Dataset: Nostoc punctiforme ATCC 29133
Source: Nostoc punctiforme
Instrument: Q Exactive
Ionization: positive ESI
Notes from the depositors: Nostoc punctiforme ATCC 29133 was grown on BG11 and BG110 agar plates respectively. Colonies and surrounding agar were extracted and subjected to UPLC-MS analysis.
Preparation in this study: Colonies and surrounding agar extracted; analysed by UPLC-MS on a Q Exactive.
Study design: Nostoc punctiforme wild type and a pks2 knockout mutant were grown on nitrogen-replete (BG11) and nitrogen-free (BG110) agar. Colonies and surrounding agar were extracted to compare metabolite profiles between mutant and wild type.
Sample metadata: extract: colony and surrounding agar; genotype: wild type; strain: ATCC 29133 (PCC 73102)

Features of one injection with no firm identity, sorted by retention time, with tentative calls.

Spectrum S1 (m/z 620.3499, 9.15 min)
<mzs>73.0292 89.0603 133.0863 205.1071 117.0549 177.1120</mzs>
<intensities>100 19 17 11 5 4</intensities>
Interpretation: C26H54NO15+; most likely C26H50O15 as [M+NH4]+. No structure assigned. Class: Carboxylic acids and derivatives. Estimated probability 0.85.
Chance of each structure for C26H50O15 [M+NH4]+: O=C(O)CCOCCOCCOCCOCCOCCOCCOCCOCCOCCOCCOCCC(=O)O: 47%; something else: 53%
Assigned peaks: 205.1071 C9H17O5+; 133.0863 C6H13O3+; 117.0549 C5H9O3+; 89.0603 C4H9O2+; 73.0292 C3H5O2+

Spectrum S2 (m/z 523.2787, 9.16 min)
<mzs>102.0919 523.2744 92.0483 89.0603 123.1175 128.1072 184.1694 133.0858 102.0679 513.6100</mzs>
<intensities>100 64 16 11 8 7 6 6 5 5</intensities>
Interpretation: Small ions: 123.1175 C9H15+, 102.0919 C5H12NO+, 89.0603 C4H9O2+.

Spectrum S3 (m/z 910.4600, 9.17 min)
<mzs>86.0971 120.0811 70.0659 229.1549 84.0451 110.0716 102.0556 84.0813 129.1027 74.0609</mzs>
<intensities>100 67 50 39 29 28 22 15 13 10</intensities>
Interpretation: Small ions: 120.0811 C8H10N+, 110.0716 C5H8N3+, 102.0556 C4H8NO2+, 86.0971 C5H12N+, 84.0813 C5H10N+, 84.0451 C4H6NO+, 74.0609 C3H8NO+, 70.0659 C4H8N+.

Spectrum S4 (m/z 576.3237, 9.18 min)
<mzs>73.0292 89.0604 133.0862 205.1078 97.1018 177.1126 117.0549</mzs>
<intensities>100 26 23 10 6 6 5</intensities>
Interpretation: C24H50NO14+; most likely C24H46O14 as [M+NH4]+. No structure assigned. Class: Carboxylic acids and derivatives. Estimated probability 0.75.
Chance of each structure for C24H46O14 [M+NH4]+: O=COCCOCCOCCOCCOCCOCCOCCOCCOCCOCCOCCOC=O (in silico): 14%; O=C(O)CCOCCOCCOCCOCCOCCOCCOCCOCCOCCOCCC(=O)O: 12%; something else: 74%
Assigned peaks: 205.1078 C9H17O5+; 177.1126 C8H17O4+; 133.0862 C6H13O3+; 117.0549 C5H9O3+; 97.1018 C7H13+; 89.0604 C4H9O2+; 73.0292 C3H5O2+

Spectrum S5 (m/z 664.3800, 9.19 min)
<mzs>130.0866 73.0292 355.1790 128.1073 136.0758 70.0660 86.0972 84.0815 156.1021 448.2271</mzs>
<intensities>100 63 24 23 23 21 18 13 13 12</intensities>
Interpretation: Small ions: 86.0972 C5H12N+, 84.0815 C5H10N+, 73.0292 C3H5O2+, 70.0660 C4H8N+.

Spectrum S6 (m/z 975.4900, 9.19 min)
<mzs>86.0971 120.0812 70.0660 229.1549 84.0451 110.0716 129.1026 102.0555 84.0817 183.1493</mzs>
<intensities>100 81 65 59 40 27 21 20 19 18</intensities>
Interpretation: Small ions: 120.0812 C8H10N+, 110.0716 C5H8N3+, 102.0555 C4H8NO2+, 86.0971 C5H12N+, 84.0817 C5H10N+, 84.0451 C4H6NO+, 70.0660 C4H8N+.

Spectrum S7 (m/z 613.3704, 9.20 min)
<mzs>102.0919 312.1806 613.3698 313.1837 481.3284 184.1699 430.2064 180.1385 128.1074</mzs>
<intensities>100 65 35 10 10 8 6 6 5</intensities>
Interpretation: Small ions: 102.0919 C5H12NO+. Tentative formulas, best first: C31H53N2O10+ (score 0.21, explains 90%).

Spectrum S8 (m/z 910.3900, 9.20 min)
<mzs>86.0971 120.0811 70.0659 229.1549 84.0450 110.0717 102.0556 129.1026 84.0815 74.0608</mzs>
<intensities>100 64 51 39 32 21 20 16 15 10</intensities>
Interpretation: Small ions: 120.0811 C8H10N+, 110.0717 C5H8N3+, 102.0556 C4H8NO2+, 86.0971 C5H12N+, 84.0815 C5H10N+, 84.0450 C4H6NO+, 74.0608 C3H8NO+, 70.0659 C4H8N+.

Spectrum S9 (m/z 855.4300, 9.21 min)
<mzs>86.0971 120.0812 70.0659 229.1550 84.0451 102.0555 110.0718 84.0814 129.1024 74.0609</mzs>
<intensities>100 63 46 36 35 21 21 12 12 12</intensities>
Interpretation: Small ions: 120.0812 C8H10N+, 110.0718 C5H8N3+, 102.0555 C4H8NO2+, 86.0971 C5H12N+, 84.0814 C5H10N+, 84.0451 C4H6NO+, 74.0609 C3H8NO+, 70.0659 C4H8N+.

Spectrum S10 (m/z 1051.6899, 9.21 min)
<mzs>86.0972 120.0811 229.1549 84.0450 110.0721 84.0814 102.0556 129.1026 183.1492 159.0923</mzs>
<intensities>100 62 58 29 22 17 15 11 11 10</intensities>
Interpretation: Small ions: 159.0923 C10H11N2+, 120.0811 C8H10N+, 102.0556 C4H8NO2+, 86.0972 C5H12N+, 84.0814 C5H10N+, 84.0450 C4H6NO+.

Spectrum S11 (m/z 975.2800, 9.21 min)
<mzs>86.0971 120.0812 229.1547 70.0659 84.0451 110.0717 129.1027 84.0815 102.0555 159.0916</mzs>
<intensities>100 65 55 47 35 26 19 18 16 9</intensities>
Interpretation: Small ions: 159.0916 C10H11N2+, 120.0812 C8H10N+, 110.0717 C5H8N3+, 102.0555 C4H8NO2+, 86.0971 C5H12N+, 84.0815 C5H10N+, 84.0451 C4H6NO+, 70.0659 C4H8N+.

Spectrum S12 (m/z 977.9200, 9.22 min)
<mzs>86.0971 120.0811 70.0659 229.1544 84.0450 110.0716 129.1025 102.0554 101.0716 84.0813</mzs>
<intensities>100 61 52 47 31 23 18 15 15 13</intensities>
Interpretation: Small ions: 120.0811 C8H10N+, 110.0716 C5H8N3+, 102.0554 C4H8NO2+, 101.0716 C4H9N2O+, 86.0971 C5H12N+, 84.0813 C5H10N+, 84.0450 C4H6NO+, 70.0659 C4H8N+.

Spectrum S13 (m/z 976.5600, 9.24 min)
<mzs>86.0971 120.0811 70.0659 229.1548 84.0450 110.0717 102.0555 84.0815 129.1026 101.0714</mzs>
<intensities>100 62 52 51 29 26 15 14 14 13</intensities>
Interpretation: Small ions: 120.0811 C8H10N+, 110.0717 C5H8N3+, 102.0555 C4H8NO2+, 101.0714 C4H9N2O+, 86.0971 C5H12N+, 84.0815 C5H10N+, 84.0450 C4H6NO+, 70.0659 C4H8N+.

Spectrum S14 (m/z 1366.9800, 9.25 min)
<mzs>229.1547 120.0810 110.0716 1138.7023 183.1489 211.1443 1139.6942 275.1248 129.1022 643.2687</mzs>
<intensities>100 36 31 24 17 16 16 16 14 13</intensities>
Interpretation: Small ions: 120.0810 C8H10N+, 110.0716 C5H8N3+.

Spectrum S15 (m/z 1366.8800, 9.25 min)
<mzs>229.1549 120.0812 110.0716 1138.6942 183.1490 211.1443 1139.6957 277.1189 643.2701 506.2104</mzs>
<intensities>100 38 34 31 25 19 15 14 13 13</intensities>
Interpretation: Small ions: 120.0812 C8H10N+, 110.0716 C5H8N3+.

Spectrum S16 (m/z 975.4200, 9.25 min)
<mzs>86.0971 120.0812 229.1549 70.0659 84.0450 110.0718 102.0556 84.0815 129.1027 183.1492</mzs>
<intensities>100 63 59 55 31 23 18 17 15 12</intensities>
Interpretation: Small ions: 120.0812 C8H10N+, 110.0718 C5H8N3+, 102.0556 C4H8NO2+, 86.0971 C5H12N+, 84.0815 C5H10N+, 84.0450 C4H6NO+, 70.0659 C4H8N+.

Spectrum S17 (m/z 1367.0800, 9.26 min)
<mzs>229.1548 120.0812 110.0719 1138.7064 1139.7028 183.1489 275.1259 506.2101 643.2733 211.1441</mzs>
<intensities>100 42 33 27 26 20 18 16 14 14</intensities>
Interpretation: Small ions: 120.0812 C8H10N+, 110.0719 C5H8N3+.

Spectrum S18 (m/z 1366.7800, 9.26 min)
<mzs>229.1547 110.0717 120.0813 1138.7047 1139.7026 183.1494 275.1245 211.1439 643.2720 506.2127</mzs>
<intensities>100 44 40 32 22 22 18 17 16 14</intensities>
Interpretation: Small ions: 120.0813 C8H10N+, 110.0717 C5H8N3+.

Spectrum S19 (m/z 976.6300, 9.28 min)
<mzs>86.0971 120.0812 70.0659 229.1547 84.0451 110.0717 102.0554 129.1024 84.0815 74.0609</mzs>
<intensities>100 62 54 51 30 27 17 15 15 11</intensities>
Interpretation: Small ions: 120.0812 C8H10N+, 110.0717 C5H8N3+, 102.0554 C4H8NO2+, 86.0971 C5H12N+, 84.0815 C5H10N+, 84.0451 C4H6NO+, 74.0609 C3H8NO+, 70.0659 C4H8N+.

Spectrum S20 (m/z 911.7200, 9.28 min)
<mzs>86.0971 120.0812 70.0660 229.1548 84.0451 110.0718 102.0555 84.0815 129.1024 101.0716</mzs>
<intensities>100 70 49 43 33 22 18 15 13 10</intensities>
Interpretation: Small ions: 120.0812 C8H10N+, 110.0718 C5H8N3+, 102.0555 C4H8NO2+, 101.0716 C4H9N2O+, 86.0971 C5H12N+, 84.0815 C5H10N+, 84.0451 C4H6NO+, 70.0660 C4H8N+.

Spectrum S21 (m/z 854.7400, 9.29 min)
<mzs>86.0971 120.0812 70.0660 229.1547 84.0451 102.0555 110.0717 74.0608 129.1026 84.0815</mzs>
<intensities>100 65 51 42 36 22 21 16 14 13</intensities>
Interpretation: Small ions: 120.0812 C8H10N+, 110.0717 C5H8N3+, 102.0555 C4H8NO2+, 86.0971 C5H12N+, 84.0815 C5H10N+, 84.0451 C4H6NO+, 74.0608 C3H8NO+, 70.0660 C4H8N+.

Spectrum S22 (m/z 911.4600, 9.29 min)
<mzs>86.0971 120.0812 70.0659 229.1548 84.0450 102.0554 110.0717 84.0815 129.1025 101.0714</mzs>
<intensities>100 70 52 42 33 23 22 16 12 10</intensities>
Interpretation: Small ions: 120.0812 C8H10N+, 110.0717 C5H8N3+, 102.0554 C4H8NO2+, 101.0714 C4H9N2O+, 86.0971 C5H12N+, 84.0815 C5H10N+, 84.0450 C4H6NO+, 70.0659 C4H8N+.

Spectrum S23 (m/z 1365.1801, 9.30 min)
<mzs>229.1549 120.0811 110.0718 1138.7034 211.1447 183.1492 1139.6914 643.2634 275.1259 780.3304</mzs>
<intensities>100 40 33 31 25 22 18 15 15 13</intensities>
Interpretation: Small ions: 120.0811 C8H10N+, 110.0718 C5H8N3+.

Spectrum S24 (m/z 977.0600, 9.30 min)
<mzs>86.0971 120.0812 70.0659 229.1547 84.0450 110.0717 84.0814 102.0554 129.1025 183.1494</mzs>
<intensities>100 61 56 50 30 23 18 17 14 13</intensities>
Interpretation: Small ions: 120.0812 C8H10N+, 110.0717 C5H8N3+, 102.0554 C4H8NO2+, 86.0971 C5H12N+, 84.0814 C5H10N+, 84.0450 C4H6NO+, 70.0659 C4H8N+.

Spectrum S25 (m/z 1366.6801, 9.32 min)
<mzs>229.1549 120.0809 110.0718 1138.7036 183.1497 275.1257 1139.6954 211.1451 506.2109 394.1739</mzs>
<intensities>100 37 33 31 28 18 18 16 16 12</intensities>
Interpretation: Small ions: 120.0809 C8H10N+, 110.0718 C5H8N3+.

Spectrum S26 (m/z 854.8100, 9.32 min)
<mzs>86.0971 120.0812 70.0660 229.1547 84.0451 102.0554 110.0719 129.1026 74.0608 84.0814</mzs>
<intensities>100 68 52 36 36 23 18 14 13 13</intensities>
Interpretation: Small ions: 120.0812 C8H10N+, 102.0554 C4H8NO2+, 86.0971 C5H12N+, 84.0814 C5H10N+, 84.0451 C4H6NO+, 74.0608 C3H8NO+, 70.0660 C4H8N+.

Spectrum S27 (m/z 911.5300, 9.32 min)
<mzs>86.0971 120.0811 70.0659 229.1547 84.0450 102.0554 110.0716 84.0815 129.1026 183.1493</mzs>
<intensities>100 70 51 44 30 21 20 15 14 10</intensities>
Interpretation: Small ions: 120.0811 C8H10N+, 110.0716 C5H8N3+, 102.0554 C4H8NO2+, 86.0971 C5H12N+, 84.0815 C5H10N+, 84.0450 C4H6NO+, 70.0659 C4H8N+.

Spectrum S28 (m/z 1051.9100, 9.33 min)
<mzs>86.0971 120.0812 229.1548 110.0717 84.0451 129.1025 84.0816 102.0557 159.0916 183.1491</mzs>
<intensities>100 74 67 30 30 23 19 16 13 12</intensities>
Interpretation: Small ions: 159.0916 C10H11N2+, 120.0812 C8H10N+, 110.0717 C5H8N3+, 102.0557 C4H8NO2+, 86.0971 C5H12N+, 84.0816 C5H10N+, 84.0451 C4H6NO+.

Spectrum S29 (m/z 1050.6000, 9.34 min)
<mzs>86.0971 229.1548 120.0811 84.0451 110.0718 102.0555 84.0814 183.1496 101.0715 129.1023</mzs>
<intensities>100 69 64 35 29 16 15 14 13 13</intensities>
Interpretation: Small ions: 120.0811 C8H10N+, 110.0718 C5H8N3+, 102.0555 C4H8NO2+, 101.0715 C4H9N2O+, 86.0971 C5H12N+, 84.0814 C5H10N+, 84.0451 C4H6NO+.

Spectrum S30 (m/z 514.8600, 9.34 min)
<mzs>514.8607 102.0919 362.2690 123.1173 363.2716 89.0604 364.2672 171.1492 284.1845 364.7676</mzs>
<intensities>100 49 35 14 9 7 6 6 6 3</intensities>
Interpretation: Small ions: 123.1173 C9H15+, 102.0919 C5H12NO+, 89.0604 C4H9O2+.

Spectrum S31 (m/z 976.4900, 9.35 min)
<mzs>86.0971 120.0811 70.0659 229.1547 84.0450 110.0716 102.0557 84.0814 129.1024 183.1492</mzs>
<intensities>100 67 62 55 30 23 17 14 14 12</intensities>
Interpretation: Small ions: 120.0811 C8H10N+, 110.0716 C5H8N3+, 102.0557 C4H8NO2+, 86.0971 C5H12N+, 84.0814 C5H10N+, 84.0450 C4H6NO+, 70.0659 C4H8N+.

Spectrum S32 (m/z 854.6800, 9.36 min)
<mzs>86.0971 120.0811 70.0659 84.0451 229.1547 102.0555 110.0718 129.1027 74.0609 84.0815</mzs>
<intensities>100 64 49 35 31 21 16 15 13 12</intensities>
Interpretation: Small ions: 120.0811 C8H10N+, 110.0718 C5H8N3+, 102.0555 C4H8NO2+, 86.0971 C5H12N+, 84.0815 C5H10N+, 84.0451 C4H6NO+, 74.0609 C3H8NO+, 70.0659 C4H8N+.

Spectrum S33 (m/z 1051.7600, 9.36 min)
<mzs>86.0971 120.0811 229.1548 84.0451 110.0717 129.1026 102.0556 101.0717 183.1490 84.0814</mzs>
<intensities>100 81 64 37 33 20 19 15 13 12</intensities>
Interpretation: Small ions: 120.0811 C8H10N+, 110.0717 C5H8N3+, 102.0556 C4H8NO2+, 101.0717 C4H9N2O+, 86.0971 C5H12N+, 84.0814 C5H10N+, 84.0451 C4H6NO+.

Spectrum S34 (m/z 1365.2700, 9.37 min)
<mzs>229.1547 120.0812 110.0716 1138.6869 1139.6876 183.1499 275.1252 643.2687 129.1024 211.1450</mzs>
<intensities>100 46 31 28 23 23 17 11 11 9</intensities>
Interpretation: Small ions: 120.0812 C8H10N+, 110.0716 C5H8N3+.
